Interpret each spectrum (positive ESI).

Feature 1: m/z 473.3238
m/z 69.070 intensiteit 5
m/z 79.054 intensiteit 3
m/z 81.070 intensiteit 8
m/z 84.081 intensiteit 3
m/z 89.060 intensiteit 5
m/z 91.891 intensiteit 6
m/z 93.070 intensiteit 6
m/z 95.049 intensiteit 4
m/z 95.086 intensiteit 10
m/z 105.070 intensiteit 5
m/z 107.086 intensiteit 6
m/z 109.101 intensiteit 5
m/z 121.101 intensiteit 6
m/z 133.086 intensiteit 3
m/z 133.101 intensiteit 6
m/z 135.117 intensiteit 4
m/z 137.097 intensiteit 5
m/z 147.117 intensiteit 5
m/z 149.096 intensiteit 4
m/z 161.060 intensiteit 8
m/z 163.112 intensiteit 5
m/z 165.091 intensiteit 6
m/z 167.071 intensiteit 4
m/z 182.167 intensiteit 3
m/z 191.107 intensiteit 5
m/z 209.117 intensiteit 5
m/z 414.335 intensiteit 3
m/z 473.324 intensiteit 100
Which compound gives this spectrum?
Low-mass fragments fit 163.112 C11H15O+, 149.096 C10H13O+, 147.117 C11H15+, 137.097 C9H13O+, 135.117 C10H15+, 133.101 C10H13+, 133.086 C6H13O3+, 121.101 C9H13+, 109.101 C8H13+, 107.086 C8H11+, 105.070 C8H9+, 95.086 C7H11+, 95.049 C6H7O+, 93.070 C7H9+, 89.060 C4H9O2+, 84.081 C5H10N+, 81.070 C6H9+, 79.054 C6H7+, 69.070 C5H9+. Possible markers: 133.086 (polyethylene glycol unit), 89.060 (polyethylene glycol unit), 84.081 (lysine or pipecolate immonium). No confident formula. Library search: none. Elutes at 247 s.

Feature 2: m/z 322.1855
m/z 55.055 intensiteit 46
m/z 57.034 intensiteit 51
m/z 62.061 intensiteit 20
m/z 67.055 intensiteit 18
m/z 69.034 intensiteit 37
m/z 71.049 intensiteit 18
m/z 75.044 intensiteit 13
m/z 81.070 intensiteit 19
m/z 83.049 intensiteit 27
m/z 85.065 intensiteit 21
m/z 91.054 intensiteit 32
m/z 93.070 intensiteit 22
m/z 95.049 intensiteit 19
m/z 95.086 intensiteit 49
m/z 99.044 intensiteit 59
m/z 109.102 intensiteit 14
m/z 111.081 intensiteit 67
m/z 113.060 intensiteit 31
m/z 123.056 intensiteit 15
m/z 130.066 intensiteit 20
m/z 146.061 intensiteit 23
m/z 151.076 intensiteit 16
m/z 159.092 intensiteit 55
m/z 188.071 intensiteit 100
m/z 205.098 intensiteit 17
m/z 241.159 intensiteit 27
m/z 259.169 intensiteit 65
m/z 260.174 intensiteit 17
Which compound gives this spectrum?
Ion formula probably C14H28NO7+. This spectrum alone may not be enough to confirm it. (p = 0.67). Elutes at 230 s.
Peak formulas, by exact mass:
  m/z 151.076 C9H11O2+ (C5H17NO5 lost)
  m/z 113.060 C6H9O2+
  m/z 111.081 C7H11O+
  m/z 109.102 C8H13+
  m/z 99.044 C5H7O2+
  m/z 95.086 C7H11+
  m/z 95.049 C6H7O+
  m/z 93.070 C7H9+
  m/z 91.054 C7H7+
  m/z 85.065 C5H9O+
  m/z 83.049 C5H7O+
  m/z 81.070 C6H9+
  m/z 75.044 C3H7O2+
  m/z 71.049 C4H7O+
  m/z 69.034 C4H5O+
  m/z 67.055 C5H7+
  m/z 57.034 C3H5O+
  m/z 55.055 C4H7+

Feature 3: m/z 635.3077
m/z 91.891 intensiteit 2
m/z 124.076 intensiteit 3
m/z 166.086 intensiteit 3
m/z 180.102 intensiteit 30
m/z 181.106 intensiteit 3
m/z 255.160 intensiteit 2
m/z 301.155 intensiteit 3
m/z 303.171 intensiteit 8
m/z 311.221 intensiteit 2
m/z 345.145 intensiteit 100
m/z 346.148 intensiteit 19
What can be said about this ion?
Likely formula C34H42N4O8 ([M+H]+, ion C34H43N4O8+). Class: Tetrapyrroles and derivatives. (p = 0.86). Elutes at 254 s.
Peak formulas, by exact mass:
  m/z 345.145 C18H21N2O5+
  m/z 303.171 C17H23N2O3+
  m/z 180.102 C10H14NO2+

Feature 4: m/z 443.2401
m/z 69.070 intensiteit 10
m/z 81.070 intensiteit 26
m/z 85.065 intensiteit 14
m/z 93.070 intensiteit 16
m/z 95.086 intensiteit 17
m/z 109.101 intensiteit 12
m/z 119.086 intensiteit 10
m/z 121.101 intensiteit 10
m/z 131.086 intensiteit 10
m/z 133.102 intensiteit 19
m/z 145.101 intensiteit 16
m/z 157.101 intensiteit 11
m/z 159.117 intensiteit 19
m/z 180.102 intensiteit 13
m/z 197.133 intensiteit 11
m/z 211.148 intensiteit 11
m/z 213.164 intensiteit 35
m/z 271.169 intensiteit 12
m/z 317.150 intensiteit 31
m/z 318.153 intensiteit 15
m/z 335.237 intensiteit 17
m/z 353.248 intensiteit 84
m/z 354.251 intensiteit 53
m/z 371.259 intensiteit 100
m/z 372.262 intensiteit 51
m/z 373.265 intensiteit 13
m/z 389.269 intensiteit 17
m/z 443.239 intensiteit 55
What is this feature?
Ion formula probably C21H40KO7+. Another ion of the same compound would help confirm this. Elutes at 229 s.

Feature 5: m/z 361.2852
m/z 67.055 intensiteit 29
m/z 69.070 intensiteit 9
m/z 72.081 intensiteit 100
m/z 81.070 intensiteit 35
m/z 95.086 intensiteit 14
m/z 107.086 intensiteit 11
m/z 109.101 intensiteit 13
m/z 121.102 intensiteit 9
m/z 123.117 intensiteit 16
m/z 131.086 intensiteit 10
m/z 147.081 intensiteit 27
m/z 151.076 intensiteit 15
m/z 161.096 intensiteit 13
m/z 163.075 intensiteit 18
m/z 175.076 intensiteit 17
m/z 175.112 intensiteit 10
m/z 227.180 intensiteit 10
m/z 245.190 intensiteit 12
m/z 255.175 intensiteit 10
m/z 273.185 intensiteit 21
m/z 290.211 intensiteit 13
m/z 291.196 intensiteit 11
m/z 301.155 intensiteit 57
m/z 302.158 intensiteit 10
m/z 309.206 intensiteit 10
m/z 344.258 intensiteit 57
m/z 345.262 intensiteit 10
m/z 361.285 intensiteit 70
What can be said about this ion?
Likely formula C22H36N2O2 ([M+H]+, ion C22H37N2O2+). (p = 0.71). Elutes at 237 s.
Peak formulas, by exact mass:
  m/z 361.285 precursor
  m/z 344.258 C22H34NO2+ (NH3 lost)
  m/z 290.211 C18H28NO2+ (C4H9N lost)
  m/z 273.185 C18H25O2+ (C4H12N2 lost)
  m/z 245.190 C17H25O+ (C5H12N2O lost)
  m/z 227.180 C17H23+ (C5H14N2O2 lost)
  m/z 175.112 C12H15O+ (C10H22N2O lost)
  m/z 175.076 C11H11O2+ (C11H26N2 lost)
  m/z 163.075 C10H11O2+ (C12H26N2 lost)
  m/z 161.096 C11H13O+
  m/z 151.076 C9H11O2+
  m/z 147.081 C10H11O+
  m/z 131.086 C10H11+
  m/z 123.117 C9H15+
  m/z 121.102 C9H13+
  m/z 109.101 C8H13+
  m/z 107.086 C8H11+
  m/z 95.086 C7H11+
  m/z 81.070 C6H9+
  m/z 72.081 C4H10N+
  m/z 69.070 C5H9+
  m/z 67.055 C5H7+

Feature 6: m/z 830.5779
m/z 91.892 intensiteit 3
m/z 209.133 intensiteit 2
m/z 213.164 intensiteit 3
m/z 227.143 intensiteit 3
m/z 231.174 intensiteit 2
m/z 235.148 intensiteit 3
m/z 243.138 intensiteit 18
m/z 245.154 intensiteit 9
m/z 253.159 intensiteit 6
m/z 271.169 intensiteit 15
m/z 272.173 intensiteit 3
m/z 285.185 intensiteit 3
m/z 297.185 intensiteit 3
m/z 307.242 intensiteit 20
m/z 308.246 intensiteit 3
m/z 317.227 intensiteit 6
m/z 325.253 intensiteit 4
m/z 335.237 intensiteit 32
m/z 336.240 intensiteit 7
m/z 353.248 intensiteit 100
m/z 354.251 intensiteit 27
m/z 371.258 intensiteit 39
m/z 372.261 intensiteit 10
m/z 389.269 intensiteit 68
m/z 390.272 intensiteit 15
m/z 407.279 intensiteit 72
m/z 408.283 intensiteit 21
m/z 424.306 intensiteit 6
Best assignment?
Likely 3-alpha-7-beta-12-keto, CC(CCC(=O)O)C1CCC2C3C(O)CC4CC(O)CCC4(C)C3CC(=O)C12C or a close isomer (C24H38O5, [2M+NH4]+). Class: Steroids and steroid derivatives. Another ion of the same compound would help confirm this. (p = 0.75). Elutes at 243 s.
Peak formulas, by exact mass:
  m/z 424.306 C24H42NO5+
  m/z 407.279 C24H39O5+
  m/z 389.269 C24H37O4+
  m/z 371.258 C24H35O3+
  m/z 353.248 C24H33O2+
  m/z 335.237 C24H31O+
  m/z 317.227 C24H29+
  m/z 307.242 C23H31+
  m/z 271.169 C18H23O2+
  m/z 253.159 C18H21O+
  m/z 245.154 C16H21O2+
  m/z 243.138 C16H19O2+

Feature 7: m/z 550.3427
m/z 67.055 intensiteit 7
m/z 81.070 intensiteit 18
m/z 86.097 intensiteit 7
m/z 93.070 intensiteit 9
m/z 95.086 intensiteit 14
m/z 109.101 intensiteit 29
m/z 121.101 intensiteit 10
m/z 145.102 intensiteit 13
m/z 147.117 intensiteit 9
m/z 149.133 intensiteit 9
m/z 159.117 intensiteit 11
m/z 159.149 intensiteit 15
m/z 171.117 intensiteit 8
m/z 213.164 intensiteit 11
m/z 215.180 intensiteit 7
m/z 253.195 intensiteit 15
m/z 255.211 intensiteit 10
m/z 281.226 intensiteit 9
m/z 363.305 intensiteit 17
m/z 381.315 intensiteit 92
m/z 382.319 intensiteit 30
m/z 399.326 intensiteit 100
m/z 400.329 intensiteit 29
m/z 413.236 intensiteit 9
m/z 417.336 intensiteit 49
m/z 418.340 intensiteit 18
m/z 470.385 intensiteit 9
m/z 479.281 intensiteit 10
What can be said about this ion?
Likely formula C27H48O8S ([M+NH4]+, ion C27H52NO8S+). Elutes at 247 s.

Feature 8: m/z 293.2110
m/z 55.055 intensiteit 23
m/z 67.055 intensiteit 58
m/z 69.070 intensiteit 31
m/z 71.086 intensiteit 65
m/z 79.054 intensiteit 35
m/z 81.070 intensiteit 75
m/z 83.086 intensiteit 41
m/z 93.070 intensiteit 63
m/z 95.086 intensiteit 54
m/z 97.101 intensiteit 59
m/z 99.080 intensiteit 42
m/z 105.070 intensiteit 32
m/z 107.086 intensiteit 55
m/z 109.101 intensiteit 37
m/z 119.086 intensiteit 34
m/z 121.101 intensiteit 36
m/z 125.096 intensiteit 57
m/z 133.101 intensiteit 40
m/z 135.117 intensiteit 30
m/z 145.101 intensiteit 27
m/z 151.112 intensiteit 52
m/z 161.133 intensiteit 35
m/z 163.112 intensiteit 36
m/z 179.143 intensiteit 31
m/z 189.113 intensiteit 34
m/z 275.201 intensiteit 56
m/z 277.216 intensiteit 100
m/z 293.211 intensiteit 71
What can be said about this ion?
Ion formula C18H29O3+; adduct and structure open. (p = 1.00). Elutes at 227 s.
Peak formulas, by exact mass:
  m/z 293.211 precursor
  m/z 275.201 C18H27O2+ (H2O lost)
  m/z 179.143 C12H19O+ (C6H10O2 lost)
  m/z 163.112 C11H15O+ (C7H14O2 lost)
  m/z 161.133 C12H17+ (C6H12O3 lost)
  m/z 151.112 C10H15O+ (C8H14O2 lost)
  m/z 145.101 C11H13+ (C7H16O3 lost)
  m/z 135.117 C10H15+ (C8H14O3 lost)
  m/z 133.101 C10H13+ (C8H16O3 lost)
  m/z 125.096 C8H13O+ (C10H16O2 lost)
  m/z 121.101 C9H13+ (C9H16O3 lost)
  m/z 119.086 C9H11+ (C9H18O3 lost)
  m/z 109.101 C8H13+ (C10H16O3 lost)
  m/z 107.086 C8H11+ (C10H18O3 lost)
  m/z 105.070 C8H9+ (C10H20O3 lost)
  m/z 99.080 C6H11O+ (C12H18O2 lost)
  m/z 97.101 C7H13+ (C11H16O3 lost)
  m/z 95.086 C7H11+ (C11H18O3 lost)
  m/z 93.070 C7H9+
  m/z 83.086 C6H11+
  m/z 81.070 C6H9+
  m/z 79.054 C6H7+
  m/z 71.086 C5H11+
  m/z 69.070 C5H9+
  m/z 67.055 C5H7+
  m/z 55.055 C4H7+

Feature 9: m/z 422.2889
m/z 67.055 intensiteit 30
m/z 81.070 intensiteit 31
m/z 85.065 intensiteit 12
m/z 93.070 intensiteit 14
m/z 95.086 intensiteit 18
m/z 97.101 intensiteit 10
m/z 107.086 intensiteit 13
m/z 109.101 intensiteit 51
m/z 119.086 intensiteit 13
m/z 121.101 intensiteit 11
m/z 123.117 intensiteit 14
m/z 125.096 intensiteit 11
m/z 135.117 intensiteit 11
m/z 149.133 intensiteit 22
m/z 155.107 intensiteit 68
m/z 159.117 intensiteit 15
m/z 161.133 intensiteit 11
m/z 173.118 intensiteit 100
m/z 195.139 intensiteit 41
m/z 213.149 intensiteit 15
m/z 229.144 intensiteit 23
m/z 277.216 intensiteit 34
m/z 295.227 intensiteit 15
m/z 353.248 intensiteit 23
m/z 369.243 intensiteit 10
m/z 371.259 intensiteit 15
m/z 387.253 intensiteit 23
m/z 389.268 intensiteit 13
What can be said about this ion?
Likely formula C24H36O5 ([M+NH4]+, ion C24H40NO5+). A better scan would help confirm this. (p = 0.72). Elutes at 224 s.
Peak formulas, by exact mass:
  m/z 387.253 C24H35O4+ (H2O + NH3 lost)
  m/z 369.243 C24H33O3+ (2 H2O + NH3 lost)
  m/z 295.227 C18H31O3+ (C6H9NO2 lost)
  m/z 277.216 C18H29O2+ (C6H11NO3 lost)
  m/z 229.144 C12H21O4+ (C12H19NO lost)
  m/z 213.149 C12H21O3+
  m/z 195.139 C12H19O2+
  m/z 173.118 C9H17O3+
  m/z 161.133 C12H17+
  m/z 159.117 C12H15+
  m/z 155.107 C9H15O2+
  m/z 149.133 C11H17+
  m/z 135.117 C10H15+
  m/z 125.096 C8H13O+
  m/z 123.117 C9H15+
  m/z 121.101 C9H13+
  m/z 119.086 C9H11+
  m/z 109.101 C8H13+
  m/z 107.086 C8H11+
  m/z 97.101 C7H13+
  m/z 95.086 C7H11+
  m/z 93.070 C7H9+
  m/z 85.065 C5H9O+
  m/z 81.070 C6H9+
  m/z 67.055 C5H7+
Chance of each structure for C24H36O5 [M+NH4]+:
  3a-7,12-diketo-cholanic-acid, CC(CCC(=O)O)C1CCC2C3C(=O)CC4CC(O)CCC4(C)C3CC(=O)C12C (25%)
  3alpha-Hydroxy-1,7-dioxo-5beta-cholan-24-oic Acid, CC(CCC(=O)O)C1CCC2C3C(=O)CC4CC(O)CC(=O)C4(C)C3CCC12C (4%)
  other (71%)

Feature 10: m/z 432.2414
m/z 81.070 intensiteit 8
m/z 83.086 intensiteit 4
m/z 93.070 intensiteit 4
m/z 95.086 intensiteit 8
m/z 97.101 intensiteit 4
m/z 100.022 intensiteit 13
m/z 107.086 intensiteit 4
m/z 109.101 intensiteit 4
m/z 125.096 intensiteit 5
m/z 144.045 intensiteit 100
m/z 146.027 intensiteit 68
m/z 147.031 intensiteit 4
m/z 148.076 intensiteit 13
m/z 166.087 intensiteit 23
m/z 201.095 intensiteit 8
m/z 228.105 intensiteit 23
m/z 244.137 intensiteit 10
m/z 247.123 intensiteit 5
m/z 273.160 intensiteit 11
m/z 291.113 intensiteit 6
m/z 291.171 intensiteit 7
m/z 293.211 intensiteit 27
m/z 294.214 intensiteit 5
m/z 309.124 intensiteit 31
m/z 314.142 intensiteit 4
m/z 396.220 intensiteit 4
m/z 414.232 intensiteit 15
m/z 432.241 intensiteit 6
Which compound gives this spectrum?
Likely formula C21H37NO6S ([M+H]+, ion C21H38NO6S+). (p = 0.87). Elutes at 229 s.
Peak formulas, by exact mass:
  m/z 432.241 precursor
  m/z 414.232 C21H36NO5S+ (H2O lost)
  m/z 396.220 C21H34NO4S+ (2 H2O lost)
  m/z 314.142 C15H24NO4S+ (C6H14O2 lost)
  m/z 293.211 C18H29O3+ (C3H9NO3S lost)
  m/z 244.137 C12H22NO2S+ (C9H16O4 lost)
  m/z 228.105 C11H18NO2S+
  m/z 201.095 C10H17O2S+
  m/z 166.087 C9H12NO2+
  m/z 148.076 C9H10NO+
  m/z 146.027 C5H8NO2S+
  m/z 144.045 C9H6NO+
  m/z 125.096 C8H13O+
  m/z 109.101 C8H13+
  m/z 107.086 C8H11+
  m/z 100.022 C4H6NS+
  m/z 95.086 C7H11+
  m/z 93.070 C7H9+
  m/z 81.070 C6H9+

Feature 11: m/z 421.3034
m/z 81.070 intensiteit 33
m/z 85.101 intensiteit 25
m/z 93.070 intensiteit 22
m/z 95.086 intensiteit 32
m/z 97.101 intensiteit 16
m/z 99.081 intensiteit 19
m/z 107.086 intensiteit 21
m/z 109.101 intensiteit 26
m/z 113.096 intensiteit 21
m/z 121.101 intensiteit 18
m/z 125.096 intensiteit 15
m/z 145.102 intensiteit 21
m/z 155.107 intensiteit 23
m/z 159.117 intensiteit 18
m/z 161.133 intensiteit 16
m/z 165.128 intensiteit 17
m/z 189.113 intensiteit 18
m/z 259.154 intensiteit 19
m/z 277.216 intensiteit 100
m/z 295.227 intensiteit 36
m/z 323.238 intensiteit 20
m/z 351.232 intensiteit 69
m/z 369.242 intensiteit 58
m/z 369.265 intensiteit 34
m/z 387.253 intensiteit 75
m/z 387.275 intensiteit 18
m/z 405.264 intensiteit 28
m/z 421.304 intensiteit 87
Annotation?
Likely formula C22H42N2O4 ([M+Na]+, ion C22H42N2NaO4+). Another ion of the same compound would help confirm this. (p = 0.86). Elutes at 235 s.
Peak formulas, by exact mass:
  m/z 421.304 precursor
  m/z 295.227 C18H31O3+ (C4H11N2NaO lost)
  m/z 277.216 C18H29O2+ (C4H13N2NaO2 lost)
  m/z 189.113 C9H17O4+
  m/z 165.128 C11H17O+
  m/z 161.133 C12H17+
  m/z 159.117 C12H15+
  m/z 155.107 C9H15O2+
  m/z 145.102 C11H13+
  m/z 125.096 C8H13O+
  m/z 121.101 C9H13+
  m/z 113.096 C7H13O+
  m/z 109.101 C8H13+
  m/z 107.086 C8H11+
  m/z 99.081 C6H11O+
  m/z 97.101 C7H13+
  m/z 95.086 C7H11+
  m/z 93.070 C7H9+
  m/z 85.101 C6H13+
  m/z 81.070 C6H9+

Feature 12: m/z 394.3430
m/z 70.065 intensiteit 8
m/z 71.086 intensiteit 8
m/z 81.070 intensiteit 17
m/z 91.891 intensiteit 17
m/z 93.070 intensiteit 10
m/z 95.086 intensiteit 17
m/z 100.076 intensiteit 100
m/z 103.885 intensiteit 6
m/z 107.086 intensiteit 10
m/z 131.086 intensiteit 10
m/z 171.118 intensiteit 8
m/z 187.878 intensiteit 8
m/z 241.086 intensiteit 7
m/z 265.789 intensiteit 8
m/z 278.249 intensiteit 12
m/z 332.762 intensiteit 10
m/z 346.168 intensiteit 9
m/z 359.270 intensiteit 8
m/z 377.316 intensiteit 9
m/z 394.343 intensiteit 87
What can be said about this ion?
Likely formula C23H43N3O2 ([M+H]+, ion C23H44N3O2+). A better scan would help confirm this. (p = 0.91). Elutes at 252 s.
Peak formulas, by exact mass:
  m/z 394.343 precursor
  m/z 377.316 C23H41N2O2+ (NH3 lost)
  m/z 278.249 C18H32NO+ (C5H12N2O lost)
  m/z 171.118 C13H15+
  m/z 131.086 C10H11+
  m/z 107.086 C8H11+
  m/z 100.076 C5H10NO+
  m/z 95.086 C7H11+
  m/z 93.070 C7H9+
  m/z 81.070 C6H9+
  m/z 71.086 C5H11+
  m/z 70.065 C4H8N+
Chance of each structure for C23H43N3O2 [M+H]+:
  CCCCCC=CCC=CCCCC(=O)NCCCCNCCCNC(C)=O (in silico) (13%)
  other (87%)

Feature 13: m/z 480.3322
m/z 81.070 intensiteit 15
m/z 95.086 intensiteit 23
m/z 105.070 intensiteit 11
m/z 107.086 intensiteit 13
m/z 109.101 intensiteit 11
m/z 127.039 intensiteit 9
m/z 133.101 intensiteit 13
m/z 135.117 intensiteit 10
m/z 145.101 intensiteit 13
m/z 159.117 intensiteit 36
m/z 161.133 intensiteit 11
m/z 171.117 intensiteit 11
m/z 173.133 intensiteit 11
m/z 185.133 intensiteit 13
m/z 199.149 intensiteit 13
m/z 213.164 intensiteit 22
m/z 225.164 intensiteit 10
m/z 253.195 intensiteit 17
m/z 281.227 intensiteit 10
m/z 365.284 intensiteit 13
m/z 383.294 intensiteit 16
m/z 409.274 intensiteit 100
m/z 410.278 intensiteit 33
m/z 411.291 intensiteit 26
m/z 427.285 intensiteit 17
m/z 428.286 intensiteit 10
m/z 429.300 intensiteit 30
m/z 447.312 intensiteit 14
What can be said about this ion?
Likely formula C27H42O6 ([M+NH4]+, ion C27H46NO6+). Class: Steroids and steroid derivatives. (p = 0.83). Elutes at 253 s.
Peak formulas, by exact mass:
  m/z 427.285 C27H39O4+ (2 H2O + NH3 lost)
  m/z 409.274 C27H37O3+ (H9NO3 lost)
  m/z 383.294 C26H39O2+ (CH7NO4 lost)
  m/z 365.284 C26H37O+ (CH9NO5 lost)
  m/z 253.195 C19H25+
  m/z 225.164 C17H21+
  m/z 213.164 C16H21+
  m/z 199.149 C15H19+
  m/z 185.133 C14H17+
  m/z 173.133 C13H17+
  m/z 171.117 C13H15+
  m/z 161.133 C12H17+
  m/z 159.117 C12H15+
  m/z 145.101 C11H13+
  m/z 135.117 C10H15+
  m/z 133.101 C10H13+
  m/z 127.039 C6H7O3+
  m/z 109.101 C8H13+
  m/z 107.086 C8H11+
  m/z 105.070 C8H9+
  m/z 95.086 C7H11+
  m/z 81.070 C6H9+

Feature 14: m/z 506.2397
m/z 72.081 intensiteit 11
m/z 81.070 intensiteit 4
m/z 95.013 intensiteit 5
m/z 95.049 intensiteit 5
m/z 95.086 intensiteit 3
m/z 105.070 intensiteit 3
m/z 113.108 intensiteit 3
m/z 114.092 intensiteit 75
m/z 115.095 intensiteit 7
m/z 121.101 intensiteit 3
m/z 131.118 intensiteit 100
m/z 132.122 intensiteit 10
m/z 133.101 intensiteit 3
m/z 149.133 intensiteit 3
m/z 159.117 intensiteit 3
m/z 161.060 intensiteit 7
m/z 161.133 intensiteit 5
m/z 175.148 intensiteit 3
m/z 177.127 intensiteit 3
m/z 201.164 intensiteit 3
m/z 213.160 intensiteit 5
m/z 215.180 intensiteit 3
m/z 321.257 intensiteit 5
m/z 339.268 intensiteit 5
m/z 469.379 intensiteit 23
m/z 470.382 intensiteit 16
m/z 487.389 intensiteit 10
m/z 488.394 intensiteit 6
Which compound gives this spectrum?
Low-mass fragments fit 131.118 C6H15N2O+, 114.092 C6H12NO+, 95.049 C6H7O+, 72.081 C4H10N+. No confident formula. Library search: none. Elutes at 237 s.

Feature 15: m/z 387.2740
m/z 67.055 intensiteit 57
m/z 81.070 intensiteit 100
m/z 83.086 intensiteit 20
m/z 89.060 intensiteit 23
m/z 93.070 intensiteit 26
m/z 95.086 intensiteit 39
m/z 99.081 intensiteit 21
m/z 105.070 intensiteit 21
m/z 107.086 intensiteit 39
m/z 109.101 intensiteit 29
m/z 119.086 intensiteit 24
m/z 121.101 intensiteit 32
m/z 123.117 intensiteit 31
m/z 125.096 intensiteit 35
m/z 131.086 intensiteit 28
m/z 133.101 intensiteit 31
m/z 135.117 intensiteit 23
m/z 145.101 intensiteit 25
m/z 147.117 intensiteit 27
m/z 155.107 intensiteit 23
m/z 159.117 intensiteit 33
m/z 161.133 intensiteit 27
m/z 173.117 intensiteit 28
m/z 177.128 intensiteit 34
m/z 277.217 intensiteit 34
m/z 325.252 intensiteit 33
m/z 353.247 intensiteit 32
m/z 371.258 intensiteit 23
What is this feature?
Likely formula C21H38O6 ([M+H]+, ion C21H39O6+). (p = 0.85). Elutes at 228 s.
Peak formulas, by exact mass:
  m/z 277.217 C18H29O2+ (C3H10O4 lost)
  m/z 177.128 C12H17O+
  m/z 173.117 C9H17O3+
  m/z 161.133 C12H17+
  m/z 159.117 C12H15+
  m/z 155.107 C9H15O2+
  m/z 147.117 C11H15+
  m/z 145.101 C11H13+
  m/z 135.117 C10H15+
  m/z 133.101 C10H13+
  m/z 131.086 C10H11+
  m/z 125.096 C8H13O+
  m/z 123.117 C9H15+
  m/z 121.101 C9H13+
  m/z 119.086 C9H11+
  m/z 109.101 C8H13+
  m/z 107.086 C8H11+
  m/z 105.070 C8H9+
  m/z 99.081 C6H11O+
  m/z 95.086 C7H11+
  m/z 93.070 C7H9+
  m/z 83.086 C6H11+
  m/z 81.070 C6H9+
  m/z 67.055 C5H7+

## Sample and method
Organism: Homo sapiens
Mass spectrometer: Q Exactive
Preparation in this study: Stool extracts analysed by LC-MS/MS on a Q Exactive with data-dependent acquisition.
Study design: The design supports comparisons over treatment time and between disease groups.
Run details: clinical group: Crohn's disease; time: week 2; material: feces
Project: Untargeted Metabolomics Samples UCSD
Repository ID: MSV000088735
